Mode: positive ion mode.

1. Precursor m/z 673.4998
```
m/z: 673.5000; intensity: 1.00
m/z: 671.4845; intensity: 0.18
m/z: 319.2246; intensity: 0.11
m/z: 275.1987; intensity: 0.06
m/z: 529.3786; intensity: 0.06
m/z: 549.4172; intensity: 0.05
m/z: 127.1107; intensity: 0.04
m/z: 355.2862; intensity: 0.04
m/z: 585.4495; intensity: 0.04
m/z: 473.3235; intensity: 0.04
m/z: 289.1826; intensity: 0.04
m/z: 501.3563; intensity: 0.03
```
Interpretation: Best ion formula, uncertain: C39H70NaO7+. This scan alone may not settle the call. Estimated probability 0.70. Observed at 11.2 min.

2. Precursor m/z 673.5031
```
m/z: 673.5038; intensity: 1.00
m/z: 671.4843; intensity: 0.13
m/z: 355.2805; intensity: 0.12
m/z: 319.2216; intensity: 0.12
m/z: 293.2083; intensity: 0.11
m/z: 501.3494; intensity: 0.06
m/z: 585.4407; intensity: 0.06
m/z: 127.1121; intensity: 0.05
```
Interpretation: Best ion formula, uncertain: C39H70NaO7+. This scan alone may not settle the call. Estimated probability 0.72. Observed at 11.2 min.

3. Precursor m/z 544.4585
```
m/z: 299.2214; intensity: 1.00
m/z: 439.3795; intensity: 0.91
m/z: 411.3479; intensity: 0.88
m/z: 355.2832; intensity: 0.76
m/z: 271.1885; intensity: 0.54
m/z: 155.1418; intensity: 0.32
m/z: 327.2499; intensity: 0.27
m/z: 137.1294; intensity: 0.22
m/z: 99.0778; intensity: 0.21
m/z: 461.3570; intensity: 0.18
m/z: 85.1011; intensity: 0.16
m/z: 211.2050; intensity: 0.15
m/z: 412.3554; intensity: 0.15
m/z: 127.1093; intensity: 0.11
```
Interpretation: The ion is C31H62NO6+. Class: Glycerolipids. This scan alone may not settle the call. Estimated probability 0.97. Observed at 11.2 min.

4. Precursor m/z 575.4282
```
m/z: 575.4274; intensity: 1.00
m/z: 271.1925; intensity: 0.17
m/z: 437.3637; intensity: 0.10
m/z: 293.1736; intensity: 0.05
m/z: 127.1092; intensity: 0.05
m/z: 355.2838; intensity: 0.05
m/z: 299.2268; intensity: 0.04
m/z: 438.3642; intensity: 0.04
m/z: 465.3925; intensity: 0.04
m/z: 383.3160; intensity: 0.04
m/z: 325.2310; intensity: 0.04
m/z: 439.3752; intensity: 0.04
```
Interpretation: The ion is C33H60NaO6+. Class: Glycerolipids. Estimated probability 1.00. Observed at 11.3 min.

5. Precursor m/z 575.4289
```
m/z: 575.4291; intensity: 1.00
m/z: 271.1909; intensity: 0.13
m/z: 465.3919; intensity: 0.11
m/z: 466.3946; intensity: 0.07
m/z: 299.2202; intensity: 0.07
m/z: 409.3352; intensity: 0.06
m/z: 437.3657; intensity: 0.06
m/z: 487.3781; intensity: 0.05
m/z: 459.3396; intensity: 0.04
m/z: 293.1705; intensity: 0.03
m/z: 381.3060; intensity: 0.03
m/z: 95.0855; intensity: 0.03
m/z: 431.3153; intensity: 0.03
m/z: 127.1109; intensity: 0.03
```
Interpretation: C33H60NaO6+; most likely C33H60O6 as [M+Na]+. No structure assigned. Class: Glycerolipids. Estimated probability 0.95. Observed at 11.3 min.

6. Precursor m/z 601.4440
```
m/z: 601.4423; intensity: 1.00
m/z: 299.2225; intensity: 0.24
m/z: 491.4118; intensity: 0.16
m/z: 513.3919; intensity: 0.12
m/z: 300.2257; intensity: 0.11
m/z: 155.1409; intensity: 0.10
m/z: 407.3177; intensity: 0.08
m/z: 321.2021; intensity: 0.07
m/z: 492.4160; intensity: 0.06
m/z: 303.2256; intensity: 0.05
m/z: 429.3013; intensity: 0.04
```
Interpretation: Best ion formula, uncertain: C35H62NaO6+. Observed at 11.3 min.

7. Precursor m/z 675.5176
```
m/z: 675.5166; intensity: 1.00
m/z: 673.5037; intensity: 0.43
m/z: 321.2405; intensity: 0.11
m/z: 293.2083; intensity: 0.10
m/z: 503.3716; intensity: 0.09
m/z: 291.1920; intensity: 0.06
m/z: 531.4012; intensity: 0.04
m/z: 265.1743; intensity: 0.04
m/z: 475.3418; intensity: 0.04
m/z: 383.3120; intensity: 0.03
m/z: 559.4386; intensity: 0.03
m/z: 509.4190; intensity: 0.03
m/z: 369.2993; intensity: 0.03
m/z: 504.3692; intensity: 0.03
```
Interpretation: Best ion formula, uncertain: C39H72NaO7+. This scan alone may not settle the call. Observed at 11.5 min.

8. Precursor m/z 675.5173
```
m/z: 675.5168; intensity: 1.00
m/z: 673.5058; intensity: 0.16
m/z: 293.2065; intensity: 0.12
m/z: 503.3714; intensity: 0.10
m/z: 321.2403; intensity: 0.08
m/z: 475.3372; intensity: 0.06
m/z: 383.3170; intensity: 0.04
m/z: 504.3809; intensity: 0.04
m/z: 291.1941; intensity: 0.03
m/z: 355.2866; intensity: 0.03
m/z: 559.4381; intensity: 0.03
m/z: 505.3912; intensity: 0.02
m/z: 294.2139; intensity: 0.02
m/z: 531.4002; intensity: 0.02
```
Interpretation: Best ion formula, uncertain: C39H72NaO7+. This scan alone may not settle the call. Estimated probability 0.83. Observed at 11.5 min.

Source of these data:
Source given for the study: food metagenome
MS platform: maXis
Method: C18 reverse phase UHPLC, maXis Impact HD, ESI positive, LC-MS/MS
Material: Pecorino Crusca Antico 2 years
Extract: ethanol-water (19:1)
Project: GFOP - Food - Italy - Italy plate1
